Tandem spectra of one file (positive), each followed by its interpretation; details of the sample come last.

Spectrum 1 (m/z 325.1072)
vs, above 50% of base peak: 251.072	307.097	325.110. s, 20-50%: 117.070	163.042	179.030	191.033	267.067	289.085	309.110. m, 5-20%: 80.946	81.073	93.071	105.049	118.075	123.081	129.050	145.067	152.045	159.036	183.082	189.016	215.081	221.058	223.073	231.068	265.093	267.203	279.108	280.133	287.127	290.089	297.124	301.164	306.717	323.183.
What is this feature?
Neutral losses: H2O to 307.097, 2 H2O to 289.085. Low-mass fragments fit 152.045 C6H6N3O2+, 117.070 C9H9+. Retention 4.3 min.

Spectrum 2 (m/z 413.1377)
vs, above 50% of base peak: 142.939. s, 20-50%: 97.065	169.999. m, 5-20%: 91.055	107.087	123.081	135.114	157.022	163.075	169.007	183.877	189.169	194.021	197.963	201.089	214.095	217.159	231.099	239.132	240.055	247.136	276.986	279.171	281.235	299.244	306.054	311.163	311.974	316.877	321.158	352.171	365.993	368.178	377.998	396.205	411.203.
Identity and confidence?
Low-mass fragments fit 91.055 C7H7+. Commonly read as 91.055 (benzyl or tropylium), though other structures fit. Retention 4.4 min.

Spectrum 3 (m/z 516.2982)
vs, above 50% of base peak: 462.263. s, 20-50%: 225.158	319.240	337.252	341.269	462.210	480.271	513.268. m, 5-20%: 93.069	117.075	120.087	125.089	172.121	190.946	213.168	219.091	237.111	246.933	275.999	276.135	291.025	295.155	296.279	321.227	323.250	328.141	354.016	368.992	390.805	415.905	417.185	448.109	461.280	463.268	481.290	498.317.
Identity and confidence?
The ion is C26H46NO7S+. This scan alone may not settle the call. Retention 4.3 min.

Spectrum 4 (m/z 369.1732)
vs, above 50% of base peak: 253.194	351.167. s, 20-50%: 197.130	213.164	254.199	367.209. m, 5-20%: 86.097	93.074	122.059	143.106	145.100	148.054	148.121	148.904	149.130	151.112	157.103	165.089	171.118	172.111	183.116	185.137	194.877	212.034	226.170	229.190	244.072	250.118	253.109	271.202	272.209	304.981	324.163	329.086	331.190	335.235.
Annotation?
The ion is C19H29O5S+. Much of the strong signal is not assigned to this ion. Retention 4.4 min.

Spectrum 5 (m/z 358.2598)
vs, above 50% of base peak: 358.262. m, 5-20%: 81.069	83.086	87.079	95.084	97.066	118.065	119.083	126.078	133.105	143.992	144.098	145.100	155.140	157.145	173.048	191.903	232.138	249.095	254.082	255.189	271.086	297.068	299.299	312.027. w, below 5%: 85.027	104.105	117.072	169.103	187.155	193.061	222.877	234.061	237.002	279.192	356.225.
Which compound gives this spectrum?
Best ion formula, uncertain: C19H36NO5+. This scan alone may not settle the call. Retention 4.5 min.

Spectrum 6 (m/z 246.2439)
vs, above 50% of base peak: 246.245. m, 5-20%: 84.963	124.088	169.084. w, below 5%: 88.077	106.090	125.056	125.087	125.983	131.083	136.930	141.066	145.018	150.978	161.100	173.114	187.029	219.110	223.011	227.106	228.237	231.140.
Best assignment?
Low-mass fragments fit 88.077 C4H10NO+. Retention 4.4 min.

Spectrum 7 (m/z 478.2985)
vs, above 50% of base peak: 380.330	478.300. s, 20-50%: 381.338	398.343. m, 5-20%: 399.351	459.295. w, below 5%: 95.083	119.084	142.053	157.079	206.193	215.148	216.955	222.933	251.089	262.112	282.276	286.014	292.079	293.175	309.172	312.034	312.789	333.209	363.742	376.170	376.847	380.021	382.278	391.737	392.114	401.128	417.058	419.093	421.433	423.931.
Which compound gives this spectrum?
Best ion formula, uncertain: C27H44NO4S+. Retention 4.3 min.
Assigned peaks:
478.300: C27H44NO4S+ (precursor)
398.343: C27H44NO+ loss of SO3
381.338: C27H43N+•
380.330: C27H42N+ loss of H2O4S

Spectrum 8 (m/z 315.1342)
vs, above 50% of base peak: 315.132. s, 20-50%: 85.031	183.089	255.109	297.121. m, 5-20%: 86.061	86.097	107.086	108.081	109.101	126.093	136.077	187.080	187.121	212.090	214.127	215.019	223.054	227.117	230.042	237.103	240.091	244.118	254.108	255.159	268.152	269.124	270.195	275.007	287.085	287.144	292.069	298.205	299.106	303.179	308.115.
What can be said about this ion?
Low-mass fragments fit 136.077 C8H10NO+, 109.101 C8H13+, 108.081 C7H10N+, 107.086 C8H11+, 86.097 C5H12N+, 86.061 C4H8NO+. Commonly read as 136.077 (tyrosine immonium), 86.097 (leucine or isoleucine immonium), though other structures fit. Retention 4.4 min.

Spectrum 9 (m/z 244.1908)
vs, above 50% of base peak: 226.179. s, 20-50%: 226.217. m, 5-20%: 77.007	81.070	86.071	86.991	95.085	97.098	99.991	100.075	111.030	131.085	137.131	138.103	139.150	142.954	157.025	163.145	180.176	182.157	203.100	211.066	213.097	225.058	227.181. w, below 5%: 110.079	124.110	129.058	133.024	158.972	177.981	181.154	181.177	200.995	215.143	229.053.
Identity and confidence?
Likely formula C13H25NO3 ([M+H]+, ion C13H26NO3+). Retention 4.5 min.
Structure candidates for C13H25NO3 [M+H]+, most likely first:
N-Undecanoylglycine, CCCCCCCCCCC(=O)NCC(=O)O (38%)
something else (62%)
Assigned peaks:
226.179: C13H24NO2+ loss of H2O
131.085: C10H11+
100.075: C5H10NO+
95.085: C7H11+
81.070: C6H9+

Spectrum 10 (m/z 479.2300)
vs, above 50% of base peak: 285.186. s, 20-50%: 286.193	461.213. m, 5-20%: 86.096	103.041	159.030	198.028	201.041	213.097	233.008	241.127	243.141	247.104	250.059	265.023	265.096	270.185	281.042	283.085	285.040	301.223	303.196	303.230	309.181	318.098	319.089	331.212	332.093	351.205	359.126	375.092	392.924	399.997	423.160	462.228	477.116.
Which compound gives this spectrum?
Best ion formula, uncertain: C25H35O9+. This scan alone may not settle the call. Retention 4.1 min.
Assigned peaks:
331.212: C17H31O6+
303.196: C19H27O3+
286.193: C19H26O2+•
285.186: C19H25O2+
241.127: C9H21O7+
213.097: C7H17O7+
201.041: C8H9O6+
159.030: C6H7O5+

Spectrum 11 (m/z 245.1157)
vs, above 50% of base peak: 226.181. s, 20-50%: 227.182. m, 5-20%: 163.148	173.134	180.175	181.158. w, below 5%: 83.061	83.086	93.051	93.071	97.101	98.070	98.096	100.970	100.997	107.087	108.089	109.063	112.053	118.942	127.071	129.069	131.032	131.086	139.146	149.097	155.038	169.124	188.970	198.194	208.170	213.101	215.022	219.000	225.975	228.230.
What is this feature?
Best ion formula, uncertain: C13H18NaO3+. This scan alone may not settle the call. Much of the strong signal is not assigned to this ion. Retention 4.4 min.

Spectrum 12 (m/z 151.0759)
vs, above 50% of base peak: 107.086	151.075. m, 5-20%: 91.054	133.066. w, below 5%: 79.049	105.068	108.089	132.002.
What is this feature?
The ion is C9H11O2+. This scan alone may not settle the call. Retention 4.1 min.
Assigned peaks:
151.075: C9H11O2+ (precursor)
107.086: C8H11+ loss of CO2
91.054: C7H7+ loss of C2H4O2

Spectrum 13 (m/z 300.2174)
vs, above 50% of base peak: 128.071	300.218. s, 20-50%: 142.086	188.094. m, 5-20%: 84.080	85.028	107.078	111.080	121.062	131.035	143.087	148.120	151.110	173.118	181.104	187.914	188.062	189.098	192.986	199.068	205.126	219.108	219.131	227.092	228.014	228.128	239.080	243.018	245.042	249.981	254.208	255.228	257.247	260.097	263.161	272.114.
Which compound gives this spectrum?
The ion is C16H30NO4+. Retention 4.3 min.

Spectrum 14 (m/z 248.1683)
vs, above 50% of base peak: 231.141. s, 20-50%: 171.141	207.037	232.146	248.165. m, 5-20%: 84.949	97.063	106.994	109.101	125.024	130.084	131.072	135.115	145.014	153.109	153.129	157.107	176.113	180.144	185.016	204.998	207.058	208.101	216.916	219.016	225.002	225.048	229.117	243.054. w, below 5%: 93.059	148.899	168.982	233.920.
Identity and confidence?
Best ion formula, uncertain: C12H26NO2S+. This scan alone may not settle the call. Retention 4.1 min.

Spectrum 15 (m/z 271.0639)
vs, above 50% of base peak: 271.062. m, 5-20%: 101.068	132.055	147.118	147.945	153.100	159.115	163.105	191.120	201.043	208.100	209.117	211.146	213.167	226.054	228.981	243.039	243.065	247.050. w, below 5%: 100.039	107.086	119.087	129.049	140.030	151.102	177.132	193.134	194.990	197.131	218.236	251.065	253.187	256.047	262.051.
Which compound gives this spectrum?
Low-mass fragments fit 147.118 C11H15+, 107.086 C8H11+. Retention 4.3 min.

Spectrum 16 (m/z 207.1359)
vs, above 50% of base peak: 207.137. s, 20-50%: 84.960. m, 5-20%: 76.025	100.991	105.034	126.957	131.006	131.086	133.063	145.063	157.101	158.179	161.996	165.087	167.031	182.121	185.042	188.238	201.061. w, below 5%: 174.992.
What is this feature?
Low-mass fragments fit 131.086 C10H11+. Retention 4.1 min.

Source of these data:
Organism: Homo sapiens
Mass spectrometer: maXis 4G
Preparation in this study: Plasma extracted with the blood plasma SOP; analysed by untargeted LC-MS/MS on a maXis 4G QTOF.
Clinical group: healthy
Material: blood plasma
Title: Nobel twin study blood plasma
